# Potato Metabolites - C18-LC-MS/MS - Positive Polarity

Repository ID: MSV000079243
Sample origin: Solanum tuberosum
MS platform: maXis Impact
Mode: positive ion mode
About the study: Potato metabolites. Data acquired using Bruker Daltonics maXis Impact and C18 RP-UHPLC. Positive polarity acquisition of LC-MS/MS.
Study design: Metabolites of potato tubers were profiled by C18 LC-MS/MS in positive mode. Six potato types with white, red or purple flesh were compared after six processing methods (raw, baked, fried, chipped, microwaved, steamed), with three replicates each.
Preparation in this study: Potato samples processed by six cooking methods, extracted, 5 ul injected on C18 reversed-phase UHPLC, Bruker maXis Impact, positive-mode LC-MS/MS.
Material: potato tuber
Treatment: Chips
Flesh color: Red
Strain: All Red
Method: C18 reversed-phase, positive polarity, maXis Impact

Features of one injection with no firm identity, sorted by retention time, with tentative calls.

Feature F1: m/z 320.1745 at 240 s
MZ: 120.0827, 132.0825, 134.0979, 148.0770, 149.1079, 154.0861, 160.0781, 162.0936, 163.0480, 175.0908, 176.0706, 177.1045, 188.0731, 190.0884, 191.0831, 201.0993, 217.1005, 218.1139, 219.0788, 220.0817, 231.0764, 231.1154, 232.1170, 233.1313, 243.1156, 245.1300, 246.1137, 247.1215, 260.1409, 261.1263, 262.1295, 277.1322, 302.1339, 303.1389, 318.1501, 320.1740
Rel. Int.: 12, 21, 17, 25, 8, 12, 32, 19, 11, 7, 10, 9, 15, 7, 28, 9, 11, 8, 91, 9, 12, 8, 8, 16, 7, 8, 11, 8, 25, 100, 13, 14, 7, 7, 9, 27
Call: Probably not a sample metabolite as such: calcium adduct ion, CaC14H29N2O2Na+.

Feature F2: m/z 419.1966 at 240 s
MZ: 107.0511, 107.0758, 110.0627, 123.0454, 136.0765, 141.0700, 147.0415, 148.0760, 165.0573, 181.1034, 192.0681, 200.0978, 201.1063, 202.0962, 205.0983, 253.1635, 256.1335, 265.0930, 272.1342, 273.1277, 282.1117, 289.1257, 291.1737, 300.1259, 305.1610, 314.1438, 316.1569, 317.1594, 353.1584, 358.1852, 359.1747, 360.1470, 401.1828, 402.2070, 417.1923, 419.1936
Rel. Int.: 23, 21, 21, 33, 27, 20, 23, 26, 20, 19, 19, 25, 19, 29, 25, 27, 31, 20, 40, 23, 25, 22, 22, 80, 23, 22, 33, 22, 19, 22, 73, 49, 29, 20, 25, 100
ion: -, -, -, -, C8H10NO+, C11H9+, -, C9H10NO+, C12H7N+•, -, C13H8N2+•, -, -, -, C11H13N2O2+, -, C16H18NO2+, -, -, C20H17O+, C17H16NO3+, -, C21H23O+, C20H16N2O+•, C17H23NO4+•, -, C21H20N2O+•, -, -, -, C23H23N2O2+, C22H20N2O3+•, C25H25N2O3+, -, -, C25H27N2O4+ precursor
Call: Ion formula probably C25H27N2O4+.

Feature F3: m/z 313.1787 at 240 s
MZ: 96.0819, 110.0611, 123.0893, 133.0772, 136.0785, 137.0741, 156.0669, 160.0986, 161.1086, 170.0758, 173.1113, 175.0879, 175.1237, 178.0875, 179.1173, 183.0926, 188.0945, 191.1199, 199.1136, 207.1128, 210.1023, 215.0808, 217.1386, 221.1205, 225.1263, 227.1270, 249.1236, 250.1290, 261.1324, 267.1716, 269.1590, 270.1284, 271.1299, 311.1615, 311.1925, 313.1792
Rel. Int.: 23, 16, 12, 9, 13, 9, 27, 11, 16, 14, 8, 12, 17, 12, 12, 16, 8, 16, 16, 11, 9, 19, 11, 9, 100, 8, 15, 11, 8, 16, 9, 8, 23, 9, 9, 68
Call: Precursor loses CH2O2 to 267.1716. Low-mass fragments fit 110.0611 C6H8NO+, 96.0819 C6H10N+. No formula scored well. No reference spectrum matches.

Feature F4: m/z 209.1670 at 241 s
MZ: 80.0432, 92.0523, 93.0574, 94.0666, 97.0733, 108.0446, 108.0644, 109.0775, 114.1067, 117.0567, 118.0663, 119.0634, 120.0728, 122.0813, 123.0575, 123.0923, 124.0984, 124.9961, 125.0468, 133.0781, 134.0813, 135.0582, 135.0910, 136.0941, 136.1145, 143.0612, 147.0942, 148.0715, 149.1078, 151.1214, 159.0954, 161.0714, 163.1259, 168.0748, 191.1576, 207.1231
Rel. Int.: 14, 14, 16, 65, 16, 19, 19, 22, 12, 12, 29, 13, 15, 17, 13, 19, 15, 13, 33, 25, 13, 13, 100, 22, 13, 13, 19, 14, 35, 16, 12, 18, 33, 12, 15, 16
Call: Precursor loses C2H6O to 163.1259. Low-mass fragments fit 123.0923 C7H11N2+. No formula scored well. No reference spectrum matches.

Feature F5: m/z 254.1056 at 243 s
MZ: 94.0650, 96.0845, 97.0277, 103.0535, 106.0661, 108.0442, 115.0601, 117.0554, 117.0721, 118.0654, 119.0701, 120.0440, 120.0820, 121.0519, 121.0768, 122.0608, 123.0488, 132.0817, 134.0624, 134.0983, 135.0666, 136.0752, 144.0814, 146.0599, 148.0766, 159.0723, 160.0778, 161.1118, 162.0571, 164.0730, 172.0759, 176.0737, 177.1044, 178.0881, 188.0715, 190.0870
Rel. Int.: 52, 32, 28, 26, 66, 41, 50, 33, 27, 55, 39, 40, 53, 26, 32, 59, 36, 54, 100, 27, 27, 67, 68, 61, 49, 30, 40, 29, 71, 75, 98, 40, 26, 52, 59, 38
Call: Low-mass fragments fit 144.0814 C10H10N+, 132.0817 C9H10N+, 122.0608 C7H8NO+, 119.0701 C5H11O3+, 118.0654 C8H8N+, 106.0661 C7H8N+, 94.0650 C6H8N+. No formula scored well. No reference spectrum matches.

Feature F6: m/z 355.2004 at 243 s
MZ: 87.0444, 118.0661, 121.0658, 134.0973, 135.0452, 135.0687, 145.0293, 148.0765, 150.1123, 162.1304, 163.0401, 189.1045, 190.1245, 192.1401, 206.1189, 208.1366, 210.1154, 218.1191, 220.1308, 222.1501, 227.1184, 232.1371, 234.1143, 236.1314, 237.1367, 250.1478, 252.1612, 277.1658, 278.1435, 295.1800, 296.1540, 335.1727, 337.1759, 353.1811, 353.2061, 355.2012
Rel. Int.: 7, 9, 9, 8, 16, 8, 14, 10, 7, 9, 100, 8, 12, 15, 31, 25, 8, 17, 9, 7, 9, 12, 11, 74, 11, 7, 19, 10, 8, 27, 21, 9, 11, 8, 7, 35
ion: C4H7O2+, C8H8N+, C8H9O+, C9H12N+, C8H7O2+, -, C9H5O2+, C9H10NO+, C6H16NO3+, -, C9H7O3+, -, -, -, C12H16NO2+, -, -, C13H16NO2+, -, C13H20NO2+, C14H15N2O+, -, C16H14N2+•, C16H16N2+•, -, -, -, -, -, C19H23N2O+, C18H20N2O2+•, -, -, -, -, C21H27N2O3+ precursor
Call: Ion formula probably C21H27N2O3+.

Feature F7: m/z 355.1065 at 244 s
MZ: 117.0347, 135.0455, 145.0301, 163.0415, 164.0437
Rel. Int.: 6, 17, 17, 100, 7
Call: Ranked ion formulas (unconfirmed): C14H19N4O5S+ 0.14. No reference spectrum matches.

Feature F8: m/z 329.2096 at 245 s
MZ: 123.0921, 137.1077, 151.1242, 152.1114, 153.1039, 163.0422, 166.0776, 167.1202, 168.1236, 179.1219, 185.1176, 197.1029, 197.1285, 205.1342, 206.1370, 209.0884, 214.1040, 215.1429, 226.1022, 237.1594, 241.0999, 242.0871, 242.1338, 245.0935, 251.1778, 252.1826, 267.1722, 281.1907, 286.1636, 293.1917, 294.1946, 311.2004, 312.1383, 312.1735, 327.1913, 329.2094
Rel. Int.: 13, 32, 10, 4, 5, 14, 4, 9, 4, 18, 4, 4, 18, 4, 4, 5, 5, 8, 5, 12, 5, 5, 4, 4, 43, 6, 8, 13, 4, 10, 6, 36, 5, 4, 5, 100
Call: Ion formula probably C21H29O3+.

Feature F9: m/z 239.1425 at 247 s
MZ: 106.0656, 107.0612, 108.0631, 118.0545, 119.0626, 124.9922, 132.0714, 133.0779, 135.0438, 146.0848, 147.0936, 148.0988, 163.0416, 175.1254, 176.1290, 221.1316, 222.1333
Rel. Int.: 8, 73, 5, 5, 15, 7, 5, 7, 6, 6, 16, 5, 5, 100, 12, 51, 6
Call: Precursor loses H2O to 221.1316, CH2O2 + H2O to 175.1254. Ranked ion formulas (unconfirmed): C9H23N2O3S+ 0.51; C10H24O4P+ 0.25. Top candidate: [M+H]+ of C9H22N2O3S. If C9H23N2O3S+: fragment formulas: 221.1316 C9H21N2O2S+, 175.1254 C8H19N2S+, 119.0626 C4H11N2S+, 107.0612 C6H7N2+, 106.0656 C7H8N+. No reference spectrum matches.

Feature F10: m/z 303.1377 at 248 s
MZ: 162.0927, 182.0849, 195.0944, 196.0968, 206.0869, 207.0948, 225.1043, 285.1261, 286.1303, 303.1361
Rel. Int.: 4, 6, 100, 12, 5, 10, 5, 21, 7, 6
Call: Precursor loses H2O to 285.1261. Ranked ion formulas (unconfirmed): C13H23N2O4S+ 0.60. Top candidate: [M+H]+ of C13H22N2O4S. If C13H23N2O4S+: assigned ions: 285.1261 C13H21N2O3S+, 225.1043 C11H17N2OS+, 207.0948 C11H15N2S+, 195.0944 C10H15N2S+, 182.0849 C6H16NO3S+. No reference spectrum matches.

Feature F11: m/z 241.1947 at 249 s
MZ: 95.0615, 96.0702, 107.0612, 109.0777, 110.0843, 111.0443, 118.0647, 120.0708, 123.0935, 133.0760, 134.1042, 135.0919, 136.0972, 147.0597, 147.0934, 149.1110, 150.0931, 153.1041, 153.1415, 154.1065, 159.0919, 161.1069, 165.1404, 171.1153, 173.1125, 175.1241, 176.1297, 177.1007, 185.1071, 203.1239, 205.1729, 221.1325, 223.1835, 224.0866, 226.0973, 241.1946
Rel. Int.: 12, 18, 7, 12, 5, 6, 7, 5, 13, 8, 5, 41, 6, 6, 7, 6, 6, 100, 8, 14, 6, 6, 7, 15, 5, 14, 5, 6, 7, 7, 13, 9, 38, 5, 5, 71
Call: Precursor loses H2O to 223.1835, 2 H2O to 205.1729. No formula scored well. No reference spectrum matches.

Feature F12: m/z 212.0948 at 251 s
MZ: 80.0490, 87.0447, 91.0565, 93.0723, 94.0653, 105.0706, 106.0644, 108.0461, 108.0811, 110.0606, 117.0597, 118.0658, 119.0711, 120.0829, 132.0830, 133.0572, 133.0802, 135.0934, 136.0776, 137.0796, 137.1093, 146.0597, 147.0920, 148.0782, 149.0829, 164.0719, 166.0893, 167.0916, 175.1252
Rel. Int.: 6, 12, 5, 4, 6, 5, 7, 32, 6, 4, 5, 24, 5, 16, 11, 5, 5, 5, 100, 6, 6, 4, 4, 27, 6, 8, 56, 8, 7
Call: Precursor loses CH2O2 to 166.0893, CH2O2 + H2O to 148.0782. Low-mass fragments fit 118.0658 C8H8N+, 108.0811 C7H10N+, 94.0653 C6H8N+, 80.0490 C5H6N+. No formula scored well. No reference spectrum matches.

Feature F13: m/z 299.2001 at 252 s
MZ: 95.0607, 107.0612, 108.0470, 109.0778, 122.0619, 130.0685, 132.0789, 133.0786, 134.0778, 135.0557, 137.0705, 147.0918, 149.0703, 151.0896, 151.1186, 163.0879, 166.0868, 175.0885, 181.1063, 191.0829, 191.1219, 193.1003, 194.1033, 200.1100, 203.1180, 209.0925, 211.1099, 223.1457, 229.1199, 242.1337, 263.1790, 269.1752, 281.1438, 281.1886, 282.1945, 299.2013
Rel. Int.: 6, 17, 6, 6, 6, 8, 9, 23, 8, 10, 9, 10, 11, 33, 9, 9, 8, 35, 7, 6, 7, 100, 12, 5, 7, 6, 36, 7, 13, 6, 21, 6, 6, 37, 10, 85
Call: Ion formula probably C20H27O2+. This scan alone may not settle the call. Some main peaks are unassigned, so the spectrum may be mixed.

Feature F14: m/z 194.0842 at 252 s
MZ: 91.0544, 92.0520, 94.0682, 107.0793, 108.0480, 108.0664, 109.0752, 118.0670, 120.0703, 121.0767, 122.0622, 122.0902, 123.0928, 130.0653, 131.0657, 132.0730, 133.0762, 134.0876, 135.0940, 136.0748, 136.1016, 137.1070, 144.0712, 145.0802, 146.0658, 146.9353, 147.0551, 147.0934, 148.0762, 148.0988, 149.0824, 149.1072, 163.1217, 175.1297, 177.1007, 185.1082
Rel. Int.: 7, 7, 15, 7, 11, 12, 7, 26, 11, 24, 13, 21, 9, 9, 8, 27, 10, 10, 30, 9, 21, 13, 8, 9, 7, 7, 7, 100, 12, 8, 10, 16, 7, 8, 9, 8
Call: No formula scored well. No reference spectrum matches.

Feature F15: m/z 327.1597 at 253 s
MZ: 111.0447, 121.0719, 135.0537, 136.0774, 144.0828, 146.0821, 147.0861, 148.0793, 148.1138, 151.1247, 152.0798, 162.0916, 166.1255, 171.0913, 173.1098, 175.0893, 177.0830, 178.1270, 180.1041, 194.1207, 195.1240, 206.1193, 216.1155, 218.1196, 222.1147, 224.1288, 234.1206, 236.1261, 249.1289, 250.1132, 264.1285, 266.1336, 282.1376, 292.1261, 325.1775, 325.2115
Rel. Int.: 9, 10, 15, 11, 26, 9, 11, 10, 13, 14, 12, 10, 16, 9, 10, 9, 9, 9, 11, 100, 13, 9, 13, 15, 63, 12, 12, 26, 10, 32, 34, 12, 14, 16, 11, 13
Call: Precursor loses CH3NO to 282.1376. Low-mass fragments fit 171.0913 C11H11N2+, 111.0447 C6H7O2+. No formula scored well. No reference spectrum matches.

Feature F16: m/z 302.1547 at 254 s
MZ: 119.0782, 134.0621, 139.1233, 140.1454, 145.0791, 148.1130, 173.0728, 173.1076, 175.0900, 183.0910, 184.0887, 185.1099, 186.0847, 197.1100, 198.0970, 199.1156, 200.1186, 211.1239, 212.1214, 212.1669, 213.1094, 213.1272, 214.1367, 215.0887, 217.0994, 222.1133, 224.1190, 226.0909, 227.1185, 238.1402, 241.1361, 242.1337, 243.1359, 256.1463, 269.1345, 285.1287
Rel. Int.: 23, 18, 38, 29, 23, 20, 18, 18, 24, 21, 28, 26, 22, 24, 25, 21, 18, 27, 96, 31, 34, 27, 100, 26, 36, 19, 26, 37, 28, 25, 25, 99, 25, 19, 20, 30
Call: Precursor loses NH3 to 285.1287, C2H4O2 to 242.1337. Low-mass fragments fit 148.1130 C10H14N+, 139.1233 C8H15N2+. Ranked ion formulas (unconfirmed): C13H24N3O3S+ 0.23. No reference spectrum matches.
